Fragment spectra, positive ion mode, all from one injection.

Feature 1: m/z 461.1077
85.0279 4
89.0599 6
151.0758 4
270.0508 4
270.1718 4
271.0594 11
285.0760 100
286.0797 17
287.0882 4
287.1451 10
Ion C22H21O11+, likely [M+H]+ of C22H20O11; structure open. Likely class: Flavonoids. (p = 0.81). RT = 3.1 min.
Peak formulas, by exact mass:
89.0599 = C4H9O2+
271.0594 = C15H11O5+ loss of C7H10O6
285.0760 = C16H13O5+ loss of C6H8O6

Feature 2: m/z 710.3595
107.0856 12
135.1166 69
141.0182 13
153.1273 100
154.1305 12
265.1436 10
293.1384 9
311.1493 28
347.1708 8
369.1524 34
Best ion formula, uncertain: C32H56NO16+. (p = 0.77). RT = 3.5 min.
Peak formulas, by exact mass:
107.0856 = C8H11+
135.1166 = C10H15+
141.0182 = C6H5O4+
153.1273 = C10H17O+
265.1436 = C15H21O4+
293.1384 = C16H21O5+
311.1493 = C16H23O6+
347.1708 = C16H27O8+
369.1524 = C28H19N+•

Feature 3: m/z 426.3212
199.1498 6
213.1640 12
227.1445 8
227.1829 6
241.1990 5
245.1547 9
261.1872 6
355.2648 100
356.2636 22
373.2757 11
Best ion formula, uncertain: C24H44NO5+. The call may need more than this one scan. RT = 5.2 min

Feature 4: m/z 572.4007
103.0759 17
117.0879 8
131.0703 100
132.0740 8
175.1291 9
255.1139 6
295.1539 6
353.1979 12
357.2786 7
Small ions: 131.0703 C6H11O3+, 103.0759 C5H11O2+. No confident formula. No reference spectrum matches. RT = 5.2 min

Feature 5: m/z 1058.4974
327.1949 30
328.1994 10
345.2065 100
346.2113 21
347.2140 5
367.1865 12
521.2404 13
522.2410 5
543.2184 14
Ion C54H76NO20+, likely [2M+NH4]+ of C27H36O10; structure open. This ion alone may not settle the call. (p = 0.87). RT = 5.7 min.
Peak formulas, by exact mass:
327.1949 = C21H27O3+
345.2065 = C21H29O4+

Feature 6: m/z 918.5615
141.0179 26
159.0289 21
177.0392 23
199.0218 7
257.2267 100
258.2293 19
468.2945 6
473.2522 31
Ion C50H80NO14+, likely [2M+NH4]+ of C25H38O7; structure open. This ion alone may not settle the call. (p = 0.75). RT = 6.0 min.
Peak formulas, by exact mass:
141.0179 = C6H5O4+
159.0289 = C6H7O5+
177.0392 = C6H9O6+
257.2267 = C19H29+
468.2945 = C25H42NO7+
473.2522 = C27H37O7+

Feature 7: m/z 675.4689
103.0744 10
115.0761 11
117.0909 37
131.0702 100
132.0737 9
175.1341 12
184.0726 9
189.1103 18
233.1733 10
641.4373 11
Small ions: 131.0702 C6H11O3+, 117.0909 C6H13O2+. No confident formula. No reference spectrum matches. RT = 8.3 min

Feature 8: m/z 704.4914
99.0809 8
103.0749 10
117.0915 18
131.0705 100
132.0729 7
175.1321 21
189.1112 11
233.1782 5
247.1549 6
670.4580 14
Small ions: 131.0705 C6H11O3+, 117.0915 C6H13O2+, 99.0809 C6H11O+. No confident formula. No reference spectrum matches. RT = 8.5 min

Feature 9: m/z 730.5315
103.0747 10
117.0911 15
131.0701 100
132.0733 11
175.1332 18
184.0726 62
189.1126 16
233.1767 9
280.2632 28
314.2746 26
Small ions: 131.0701 C6H11O3+, 117.0911 C6H13O2+. No confident formula. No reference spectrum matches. RT = 8.7 min

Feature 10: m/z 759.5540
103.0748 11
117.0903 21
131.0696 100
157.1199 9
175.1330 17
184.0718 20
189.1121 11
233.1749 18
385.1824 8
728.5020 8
Best ion formula, uncertain: C42H80O9P+. RT = 8.8 min.
Peak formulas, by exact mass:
103.0748 = C5H11O2+
117.0903 = C6H13O2+
131.0696 = C6H11O3+
175.1330 = C9H19O3+
189.1121 = C9H17O4+
233.1749 = C12H25O4+

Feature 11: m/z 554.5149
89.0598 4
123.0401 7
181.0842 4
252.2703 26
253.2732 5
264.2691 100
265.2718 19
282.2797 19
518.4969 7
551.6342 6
Ranked ion formulas (unconfirmed): C34H68NO4+ (score 0.90, explains 33%). If right, neutral C34H67NO4, [M+H]+. If C34H68NO4+: fragment formulas: 282.2797 C18H36NO+, 264.2691 C18H34N+. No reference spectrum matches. RT = 10.3 min

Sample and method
Species: Homo sapiens
MS platform: maXis
Material: urine
Treatment: storage in freezer for 3 months
Data set: Urine Storage Study 5.16.22
MassIVE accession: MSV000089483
